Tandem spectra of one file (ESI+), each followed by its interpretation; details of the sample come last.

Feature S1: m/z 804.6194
1. mz=57.0706 height=16 assignment=C4H9+
2. mz=67.0549 height=3
3. mz=69.0706 height=6 assignment=C5H9+
4. mz=74.0970 height=100
5. mz=75.1003 height=5
6. mz=81.0704 height=8 assignment=C6H9+
7. mz=83.0861 height=3
8. mz=93.0704 height=4 assignment=C7H9+
9. mz=95.0860 height=9 assignment=C7H11+
10. mz=105.0701 height=3
11. mz=107.0859 height=6 assignment=C8H11+
12. mz=109.0653 height=3
13. mz=109.1016 height=8 assignment=C8H13+
14. mz=119.0857 height=5 assignment=C9H11+
15. mz=121.1012 height=6
16. mz=123.1170 height=4
17. mz=131.0858 height=3
18. mz=133.1012 height=6
19. mz=135.1170 height=5
20. mz=139.1115 height=3
21. mz=145.1013 height=3
22. mz=147.1168 height=4
23. mz=149.0956 height=3
24. mz=149.1325 height=3
25. mz=159.1165 height=3
26. mz=161.1323 height=3
27. mz=173.1327 height=3
28. mz=191.1792 height=8 assignment=C14H23+
Best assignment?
Ion formula probably C44H86NO11+. Estimated probability 0.58. RT = 10.3 min

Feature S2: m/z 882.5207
1. mz=67.0550 height=11 assignment=C5H7+
2. mz=69.0703 height=9 assignment=C5H9+
3. mz=74.0970 height=100 assignment=C4H12N+
4. mz=81.0704 height=19 assignment=C6H9+
5. mz=83.0862 height=8 assignment=C6H11+
6. mz=93.0704 height=16 assignment=C7H9+
7. mz=95.0859 height=27 assignment=C7H11+
8. mz=105.0700 height=11 assignment=C8H9+
9. mz=107.0859 height=20 assignment=C8H11+
10. mz=109.1014 height=18 assignment=C8H13+
11. mz=119.0857 height=14 assignment=C9H11+
12. mz=121.1014 height=18
13. mz=123.1167 height=10
14. mz=131.0854 height=10
15. mz=133.1009 height=18
16. mz=135.1166 height=17
17. mz=145.1015 height=13
18. mz=147.1168 height=12
19. mz=149.0961 height=8
20. mz=149.1321 height=9 assignment=C11H17+
21. mz=159.1170 height=11
22. mz=165.0912 height=8 assignment=C10H13O2+
23. mz=173.1323 height=13
24. mz=191.1432 height=7 assignment=C13H19O+
25. mz=191.1793 height=27 assignment=C14H23+
26. mz=216.8757 height=12
27. mz=219.1371 height=7
28. mz=338.1958 height=14 assignment=C18H28NO5+
Annotation?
Ion formula probably C46H76NO15+. Estimated probability 0.64. RT = 10.4 min

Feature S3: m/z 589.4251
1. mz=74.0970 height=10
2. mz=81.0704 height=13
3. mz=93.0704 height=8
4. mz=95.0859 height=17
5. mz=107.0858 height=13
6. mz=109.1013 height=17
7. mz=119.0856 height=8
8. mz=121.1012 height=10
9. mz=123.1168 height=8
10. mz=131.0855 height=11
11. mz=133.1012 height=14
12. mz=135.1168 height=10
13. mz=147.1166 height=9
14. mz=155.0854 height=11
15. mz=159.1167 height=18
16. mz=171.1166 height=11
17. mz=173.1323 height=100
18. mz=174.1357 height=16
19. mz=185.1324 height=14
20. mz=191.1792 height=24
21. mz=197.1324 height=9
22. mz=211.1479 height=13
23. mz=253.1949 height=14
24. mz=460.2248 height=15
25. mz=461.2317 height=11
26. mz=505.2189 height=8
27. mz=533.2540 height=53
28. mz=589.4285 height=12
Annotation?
By mass alone: 155.0854 C12H11+, 119.0856 C9H11+, 109.1013 C8H13+, 107.0858 C8H11+, 95.0859 C7H11+, 93.0704 C7H9+, 81.0704 C6H9+, 74.0970 C4H12N+. RT = 10.3 min

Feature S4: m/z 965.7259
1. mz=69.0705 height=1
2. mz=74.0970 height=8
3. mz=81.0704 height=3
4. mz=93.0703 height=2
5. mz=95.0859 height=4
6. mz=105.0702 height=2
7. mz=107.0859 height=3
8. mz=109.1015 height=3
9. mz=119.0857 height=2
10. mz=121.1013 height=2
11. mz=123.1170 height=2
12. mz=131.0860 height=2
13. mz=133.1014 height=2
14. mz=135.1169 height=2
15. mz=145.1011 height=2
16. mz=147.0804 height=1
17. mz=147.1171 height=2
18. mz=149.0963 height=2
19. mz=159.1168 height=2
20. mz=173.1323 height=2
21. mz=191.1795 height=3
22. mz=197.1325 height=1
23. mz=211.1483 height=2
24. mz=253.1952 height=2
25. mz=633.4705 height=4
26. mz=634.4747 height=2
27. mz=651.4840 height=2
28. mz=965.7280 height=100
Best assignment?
By mass alone: 147.0804 C10H11O+, 119.0857 C9H11+, 109.1015 C8H13+, 107.0859 C8H11+, 105.0702 C8H9+, 95.0859 C7H11+, 93.0703 C7H9+, 81.0704 C6H9+. RT = 10.4 min

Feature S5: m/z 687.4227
1. mz=57.0705 height=8 assignment=C4H9+
2. mz=69.0704 height=5 assignment=C5H9+
3. mz=74.0970 height=53
4. mz=81.0704 height=9 assignment=C6H9+
5. mz=83.0861 height=4 assignment=C6H11+
6. mz=93.0705 height=5 assignment=C7H9+
7. mz=95.0860 height=12 assignment=C7H11+
8. mz=107.0859 height=7 assignment=C8H11+
9. mz=109.1015 height=9 assignment=C8H13+
10. mz=119.0856 height=4 assignment=C9H11+
11. mz=121.1013 height=9
12. mz=123.1168 height=6
13. mz=133.1012 height=5
14. mz=135.1169 height=5
15. mz=147.1168 height=4
16. mz=163.1479 height=5 assignment=C12H19+
17. mz=173.1324 height=6
18. mz=177.1637 height=8 assignment=C13H21+
19. mz=187.1116 height=31 assignment=C13H15O+
20. mz=188.1151 height=4
21. mz=191.1794 height=11 assignment=C14H23+
22. mz=269.2262 height=5 assignment=C20H29+
23. mz=329.1718 height=20 assignment=C18H26NaO4+
24. mz=330.1758 height=5
25. mz=369.2036 height=8 assignment=C21H30NaO4+
26. mz=387.2137 height=20 assignment=C21H32NaO5+
27. mz=388.2168 height=5
28. mz=687.4200 height=100 assignment=precursor
Annotation?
Likely formula C41H60O7 ([M+Na]+, ion C41H60NaO7+). This ion alone may not settle the call. Estimated probability 0.79. RT = 10.4 min

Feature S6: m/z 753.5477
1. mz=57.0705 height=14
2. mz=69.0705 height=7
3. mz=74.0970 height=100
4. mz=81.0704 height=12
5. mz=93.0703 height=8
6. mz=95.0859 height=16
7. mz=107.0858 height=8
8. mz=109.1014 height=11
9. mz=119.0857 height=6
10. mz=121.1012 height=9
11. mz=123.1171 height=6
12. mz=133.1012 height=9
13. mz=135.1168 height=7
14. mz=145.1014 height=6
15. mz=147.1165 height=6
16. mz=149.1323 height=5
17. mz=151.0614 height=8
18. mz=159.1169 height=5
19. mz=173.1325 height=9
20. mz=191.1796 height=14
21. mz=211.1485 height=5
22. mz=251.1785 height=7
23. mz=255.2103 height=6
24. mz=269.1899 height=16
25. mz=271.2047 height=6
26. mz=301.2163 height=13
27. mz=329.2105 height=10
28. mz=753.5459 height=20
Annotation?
By mass alone: 151.0614 C6H7N4O+, 119.0857 C9H11+, 109.1014 C8H13+, 107.0858 C8H11+, 95.0859 C7H11+, 93.0703 C7H9+, 81.0704 C6H9+, 74.0970 C4H12N+. RT = 10.4 min

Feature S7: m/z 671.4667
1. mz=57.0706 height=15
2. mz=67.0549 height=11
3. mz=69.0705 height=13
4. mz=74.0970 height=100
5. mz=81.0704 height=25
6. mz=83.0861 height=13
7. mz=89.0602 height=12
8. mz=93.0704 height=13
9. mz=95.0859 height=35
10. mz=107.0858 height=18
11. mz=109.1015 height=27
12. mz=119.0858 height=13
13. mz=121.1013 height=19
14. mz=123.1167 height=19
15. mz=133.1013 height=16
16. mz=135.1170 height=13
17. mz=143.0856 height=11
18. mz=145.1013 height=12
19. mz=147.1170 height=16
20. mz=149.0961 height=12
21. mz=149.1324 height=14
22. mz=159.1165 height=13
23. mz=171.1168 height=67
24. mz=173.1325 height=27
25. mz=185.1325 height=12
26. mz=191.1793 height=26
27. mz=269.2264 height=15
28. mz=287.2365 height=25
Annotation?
By mass alone: 149.1324 C11H17+, 143.0856 C11H11+, 119.0858 C9H11+, 109.1015 C8H13+, 107.0858 C8H11+, 95.0859 C7H11+, 93.0704 C7H9+, 89.0602 C4H9O2+, 83.0861 C6H11+, 81.0704 C6H9+. RT = 10.4 min

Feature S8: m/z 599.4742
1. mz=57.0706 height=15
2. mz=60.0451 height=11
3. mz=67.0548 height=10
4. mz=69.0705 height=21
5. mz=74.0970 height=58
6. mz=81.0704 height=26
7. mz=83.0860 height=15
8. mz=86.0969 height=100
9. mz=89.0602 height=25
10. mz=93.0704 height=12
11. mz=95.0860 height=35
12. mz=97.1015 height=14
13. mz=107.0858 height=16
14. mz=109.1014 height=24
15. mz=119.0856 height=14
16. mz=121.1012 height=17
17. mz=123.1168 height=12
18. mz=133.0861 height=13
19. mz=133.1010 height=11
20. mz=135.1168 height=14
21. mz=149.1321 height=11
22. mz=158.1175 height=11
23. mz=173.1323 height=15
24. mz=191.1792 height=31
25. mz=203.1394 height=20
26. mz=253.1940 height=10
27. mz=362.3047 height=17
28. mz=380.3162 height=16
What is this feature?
By mass alone: 158.1175 C8H16NO2+, 119.0856 C9H11+, 109.1014 C8H13+, 107.0858 C8H11+, 97.1015 C7H13+, 95.0860 C7H11+, 93.0704 C7H9+, 89.0602 C4H9O2+, 86.0969 C5H12N+, 83.0860 C6H11+, 81.0704 C6H9+, 74.0970 C4H12N+. Possible markers: 89.0602 (polyethylene glycol unit), 86.0969 (leucine or isoleucine immonium). RT = 10.4 min

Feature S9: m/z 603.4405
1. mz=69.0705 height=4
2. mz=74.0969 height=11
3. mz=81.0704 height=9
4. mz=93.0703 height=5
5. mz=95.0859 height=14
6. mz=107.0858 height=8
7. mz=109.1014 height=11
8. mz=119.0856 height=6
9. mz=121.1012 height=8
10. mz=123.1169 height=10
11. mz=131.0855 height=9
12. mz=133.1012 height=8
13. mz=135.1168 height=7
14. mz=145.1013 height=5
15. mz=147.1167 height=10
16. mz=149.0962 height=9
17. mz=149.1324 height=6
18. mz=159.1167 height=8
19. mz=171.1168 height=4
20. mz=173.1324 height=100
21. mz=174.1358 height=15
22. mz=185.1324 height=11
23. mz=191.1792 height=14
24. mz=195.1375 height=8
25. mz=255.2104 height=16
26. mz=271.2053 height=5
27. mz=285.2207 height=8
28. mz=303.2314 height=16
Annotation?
By mass alone: 149.1324 C11H17+, 119.0856 C9H11+, 109.1014 C8H13+, 107.0858 C8H11+, 95.0859 C7H11+, 93.0703 C7H9+, 81.0704 C6H9+, 74.0969 C4H12N+. RT = 10.4 min

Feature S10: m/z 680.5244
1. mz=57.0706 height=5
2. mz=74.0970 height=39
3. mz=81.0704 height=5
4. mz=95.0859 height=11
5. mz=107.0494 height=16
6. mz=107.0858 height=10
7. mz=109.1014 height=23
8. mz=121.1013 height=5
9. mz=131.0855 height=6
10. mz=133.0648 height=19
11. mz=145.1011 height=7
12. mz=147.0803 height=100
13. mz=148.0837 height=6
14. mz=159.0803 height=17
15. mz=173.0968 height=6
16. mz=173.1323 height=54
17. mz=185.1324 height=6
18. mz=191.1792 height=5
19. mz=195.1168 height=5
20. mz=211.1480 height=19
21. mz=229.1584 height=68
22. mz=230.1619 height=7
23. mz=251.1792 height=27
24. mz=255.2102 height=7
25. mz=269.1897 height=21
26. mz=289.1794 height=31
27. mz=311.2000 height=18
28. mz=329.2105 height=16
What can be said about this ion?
By mass alone: 159.0803 C11H11O+, 147.0803 C10H11O+, 109.1014 C8H13+, 107.0858 C8H11+, 107.0494 C7H7O+, 95.0859 C7H11+, 81.0704 C6H9+, 74.0970 C4H12N+. RT = 10.3 min

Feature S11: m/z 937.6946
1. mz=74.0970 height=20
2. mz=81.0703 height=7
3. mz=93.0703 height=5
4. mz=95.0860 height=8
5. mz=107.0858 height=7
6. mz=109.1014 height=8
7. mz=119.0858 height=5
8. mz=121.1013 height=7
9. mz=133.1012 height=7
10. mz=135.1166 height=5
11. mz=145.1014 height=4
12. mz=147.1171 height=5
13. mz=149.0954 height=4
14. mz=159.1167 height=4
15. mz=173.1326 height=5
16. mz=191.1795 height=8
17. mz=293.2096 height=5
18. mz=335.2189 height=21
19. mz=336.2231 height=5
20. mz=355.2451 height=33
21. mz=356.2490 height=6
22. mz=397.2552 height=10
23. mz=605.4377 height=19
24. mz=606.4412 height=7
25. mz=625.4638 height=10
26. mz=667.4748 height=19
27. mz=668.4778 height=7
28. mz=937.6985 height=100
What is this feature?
By mass alone: 119.0858 C9H11+, 109.1014 C8H13+, 107.0858 C8H11+, 95.0860 C7H11+, 93.0703 C7H9+, 81.0703 C6H9+, 74.0970 C4H12N+. RT = 10.4 min

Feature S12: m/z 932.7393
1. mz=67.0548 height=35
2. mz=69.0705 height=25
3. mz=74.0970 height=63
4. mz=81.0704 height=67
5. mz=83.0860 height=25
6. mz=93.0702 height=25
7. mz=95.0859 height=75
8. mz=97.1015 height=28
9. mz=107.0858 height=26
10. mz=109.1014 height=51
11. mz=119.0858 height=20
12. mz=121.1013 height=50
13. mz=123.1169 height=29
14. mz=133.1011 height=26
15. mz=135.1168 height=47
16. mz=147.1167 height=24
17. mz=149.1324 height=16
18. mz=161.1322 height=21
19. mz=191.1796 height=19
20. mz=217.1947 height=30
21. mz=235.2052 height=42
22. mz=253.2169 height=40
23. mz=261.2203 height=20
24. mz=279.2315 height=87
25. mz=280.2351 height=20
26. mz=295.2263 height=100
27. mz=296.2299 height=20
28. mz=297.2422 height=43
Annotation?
By mass alone: 161.1322 C12H17+, 149.1324 C11H17+, 119.0858 C9H11+, 109.1014 C8H13+, 107.0858 C8H11+, 97.1015 C7H13+, 95.0859 C7H11+, 93.0702 C7H9+, 83.0860 C6H11+, 81.0704 C6H9+, 74.0970 C4H12N+. RT = 10.4 min

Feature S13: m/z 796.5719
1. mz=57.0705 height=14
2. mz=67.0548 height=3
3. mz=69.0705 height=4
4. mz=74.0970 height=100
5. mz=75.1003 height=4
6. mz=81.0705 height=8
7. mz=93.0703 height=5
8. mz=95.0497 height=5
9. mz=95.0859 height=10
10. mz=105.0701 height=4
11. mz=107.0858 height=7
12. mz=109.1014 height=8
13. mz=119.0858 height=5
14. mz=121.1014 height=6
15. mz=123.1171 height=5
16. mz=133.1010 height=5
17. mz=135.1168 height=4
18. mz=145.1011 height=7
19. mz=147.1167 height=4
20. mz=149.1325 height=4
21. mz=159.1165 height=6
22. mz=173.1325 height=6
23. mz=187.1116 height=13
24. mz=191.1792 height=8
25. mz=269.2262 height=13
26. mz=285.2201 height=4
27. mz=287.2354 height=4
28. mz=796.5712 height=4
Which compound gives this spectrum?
By mass alone: 109.1014 C8H13+, 107.0858 C8H11+, 95.0859 C7H11+, 93.0703 C7H9+, 81.0705 C6H9+, 74.0970 C4H12N+. RT = 10.4 min

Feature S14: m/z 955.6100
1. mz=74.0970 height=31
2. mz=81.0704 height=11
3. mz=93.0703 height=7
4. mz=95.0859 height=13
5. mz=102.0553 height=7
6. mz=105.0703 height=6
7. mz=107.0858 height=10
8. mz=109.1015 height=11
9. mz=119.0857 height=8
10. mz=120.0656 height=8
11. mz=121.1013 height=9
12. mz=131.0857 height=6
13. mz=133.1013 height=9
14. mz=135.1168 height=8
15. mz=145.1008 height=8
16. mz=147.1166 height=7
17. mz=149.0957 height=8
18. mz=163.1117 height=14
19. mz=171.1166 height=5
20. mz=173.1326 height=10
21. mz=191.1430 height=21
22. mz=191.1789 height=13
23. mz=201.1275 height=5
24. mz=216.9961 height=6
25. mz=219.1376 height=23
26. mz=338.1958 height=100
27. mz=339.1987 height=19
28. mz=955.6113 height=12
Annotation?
By mass alone: 163.1117 C11H15O+, 120.0656 C4H10NO3+, 119.0857 C9H11+, 109.1015 C8H13+, 107.0858 C8H11+, 105.0703 C8H9+, 102.0553 C4H8NO2+, 95.0859 C7H11+, 93.0703 C7H9+, 81.0704 C6H9+. RT = 10.4 min

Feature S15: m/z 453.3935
1. mz=55.0549 height=31 assignment=C4H7+
2. mz=57.0706 height=38 assignment=C4H9+
3. mz=67.0548 height=45 assignment=C5H7+
4. mz=69.0705 height=66 assignment=C5H9+
5. mz=71.0861 height=26 assignment=C5H11+
6. mz=79.0548 height=18 assignment=C6H7+
7. mz=81.0704 height=100 assignment=C6H9+
8. mz=83.0860 height=63 assignment=C6H11+
9. mz=89.0603 height=18
10. mz=93.0703 height=33 assignment=C7H9+
11. mz=95.0859 height=100 assignment=C7H11+
12. mz=97.0652 height=17 assignment=C6H9O+
13. mz=97.1016 height=49 assignment=C7H13+
14. mz=105.0703 height=14 assignment=C8H9+
15. mz=107.0857 height=45 assignment=C8H11+
16. mz=109.1014 height=62 assignment=C8H13+
17. mz=111.1171 height=20 assignment=C8H15+
18. mz=121.1013 height=49
19. mz=123.1170 height=31
20. mz=133.1011 height=17
21. mz=135.1168 height=37
22. mz=145.1009 height=15
23. mz=149.1325 height=19 assignment=C11H17+
24. mz=159.1170 height=16
25. mz=163.1480 height=35 assignment=C12H19+
26. mz=181.1582 height=14 assignment=C12H21O+
27. mz=191.1790 height=21 assignment=C14H23+
28. mz=237.2210 height=15 assignment=C16H29O+
Best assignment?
A weak lead: FA 27:2;O2 methyl ester, C28H52O4, [M+H]+. Estimated probability 0.57. RT = 10.3 min

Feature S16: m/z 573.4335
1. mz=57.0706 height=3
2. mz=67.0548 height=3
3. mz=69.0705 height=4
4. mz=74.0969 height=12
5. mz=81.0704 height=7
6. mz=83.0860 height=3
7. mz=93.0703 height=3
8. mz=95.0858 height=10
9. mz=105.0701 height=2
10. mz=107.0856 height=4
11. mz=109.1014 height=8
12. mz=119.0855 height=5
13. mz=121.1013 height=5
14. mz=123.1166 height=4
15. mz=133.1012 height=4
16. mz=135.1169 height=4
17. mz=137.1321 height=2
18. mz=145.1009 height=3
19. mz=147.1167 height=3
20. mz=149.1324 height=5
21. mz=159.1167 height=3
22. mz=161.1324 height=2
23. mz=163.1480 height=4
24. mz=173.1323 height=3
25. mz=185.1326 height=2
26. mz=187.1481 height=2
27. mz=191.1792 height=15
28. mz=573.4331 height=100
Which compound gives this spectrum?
By mass alone: 163.1480 C12H19+, 161.1324 C12H17+, 149.1324 C11H17+, 119.0855 C9H11+, 109.1014 C8H13+, 107.0856 C8H11+, 105.0701 C8H9+, 95.0858 C7H11+, 93.0703 C7H9+, 83.0860 C6H11+, 81.0704 C6H9+, 74.0969 C4H12N+. RT = 10.4 min

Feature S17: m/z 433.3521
1. mz=55.0548 height=5 assignment=C4H7+
2. mz=57.0706 height=15 assignment=C4H9+
3. mz=67.0548 height=6 assignment=C5H7+
4. mz=69.0704 height=9 assignment=C5H9+
5. mz=71.0862 height=8 assignment=C5H11+
6. mz=74.0970 height=57
7. mz=81.0703 height=11 assignment=C6H9+
8. mz=83.0858 height=6 assignment=C6H11+
9. mz=85.1015 height=4
10. mz=89.0601 height=10
11. mz=93.0699 height=5 assignment=C7H9+
12. mz=95.0859 height=12 assignment=C7H11+
13. mz=97.1013 height=4 assignment=C7H13+
14. mz=107.0856 height=6 assignment=C8H11+
15. mz=109.1011 height=12 assignment=C8H13+
16. mz=119.0853 height=3
17. mz=121.1008 height=6
18. mz=123.1167 height=5
19. mz=133.0854 height=3
20. mz=133.1010 height=5
21. mz=135.1167 height=5
22. mz=145.1005 height=3
23. mz=147.1164 height=4
24. mz=173.1330 height=3
25. mz=218.9990 height=7
26. mz=283.2628 height=100 assignment=C18H35O2+
27. mz=284.2664 height=18
28. mz=285.2693 height=3
Annotation?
Ion formula probably C24H49O6+. Estimated probability 0.79. RT = 10.4 min.
Structure candidates for C24H48O6 [M+H]+, most likely first: 2-[2-[2-(2-hydroxyethoxy)ethoxy]ethoxy]ethyl hexadecanoate, CCCCCCCCCCCCCCCC(=O)OCCOCCOCCOCCO: 0.19; 3-(2,3-Dihydroxypropoxy)-2-hydroxypropyl stearate, CCCCCCCCCCCCCCCCCC(=O)OCC(O)COCC(O)CO: 0.09; not listed: 0.72

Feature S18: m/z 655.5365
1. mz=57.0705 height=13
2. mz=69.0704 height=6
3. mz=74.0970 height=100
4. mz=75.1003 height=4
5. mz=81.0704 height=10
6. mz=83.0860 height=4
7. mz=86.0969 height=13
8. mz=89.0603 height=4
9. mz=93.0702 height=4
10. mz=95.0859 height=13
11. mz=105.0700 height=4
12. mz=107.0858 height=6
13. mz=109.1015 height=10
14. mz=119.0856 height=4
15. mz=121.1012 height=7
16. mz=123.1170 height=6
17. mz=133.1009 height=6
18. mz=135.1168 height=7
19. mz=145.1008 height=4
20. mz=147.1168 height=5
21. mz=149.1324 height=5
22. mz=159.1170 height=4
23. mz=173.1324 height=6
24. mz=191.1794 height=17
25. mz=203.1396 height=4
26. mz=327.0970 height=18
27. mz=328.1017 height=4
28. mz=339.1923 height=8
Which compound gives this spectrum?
Ranked ion formulas (unconfirmed): C36H71N4O6+ (91% of fragment height). By mass alone: 149.1324 C11H17+, 109.1015 C8H13+, 107.0858 C8H11+, 95.0859 C7H11+, 86.0969 C5H12N+, 81.0704 C6H9+, 74.0970 C4H12N+. RT = 10.4 min

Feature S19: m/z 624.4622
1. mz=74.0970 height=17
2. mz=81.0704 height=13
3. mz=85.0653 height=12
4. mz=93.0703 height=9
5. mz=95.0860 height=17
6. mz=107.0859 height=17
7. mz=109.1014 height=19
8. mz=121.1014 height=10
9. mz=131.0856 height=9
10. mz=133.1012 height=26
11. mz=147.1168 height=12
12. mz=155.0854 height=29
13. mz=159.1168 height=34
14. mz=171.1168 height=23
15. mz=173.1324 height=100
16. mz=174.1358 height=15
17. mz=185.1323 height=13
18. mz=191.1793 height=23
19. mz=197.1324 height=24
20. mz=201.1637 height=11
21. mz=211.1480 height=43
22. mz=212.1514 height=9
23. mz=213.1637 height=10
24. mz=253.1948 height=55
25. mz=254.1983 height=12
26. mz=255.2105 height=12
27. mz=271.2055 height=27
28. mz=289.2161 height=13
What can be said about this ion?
Ranked ion formulas (unconfirmed): C39H62NO5+ (96% of fragment height). Assuming C39H62NO5+: fragment formulas: 289.2161 C19H29O2+, 271.2055 C19H27O+, 255.2105 C19H27+, 253.1948 C19H25+, 213.1637 C16H21+, 211.1480 C16H19+, 201.1637 C15H21+, 197.1324 C15H17+, 191.1793 C14H23+, 185.1323 C14H17+, 155.0854 C12H11+, 109.1014 C8H13+, 107.0859 C8H11+, 95.0860 C7H11+, 93.0703 C7H9+, 85.0653 C5H9O+, 81.0704 C6H9+. RT = 10.3 min

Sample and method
Source given for the study: environmental samples
Instrument: Q Exactive HF
Preparation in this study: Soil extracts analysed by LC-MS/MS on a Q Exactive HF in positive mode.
Setting: forest
Method: positive mode LC-MS/MS, Q Exactive HF
Material: forest soil
Dataset: Tuebingen Forest Soil Meta-Metabolome
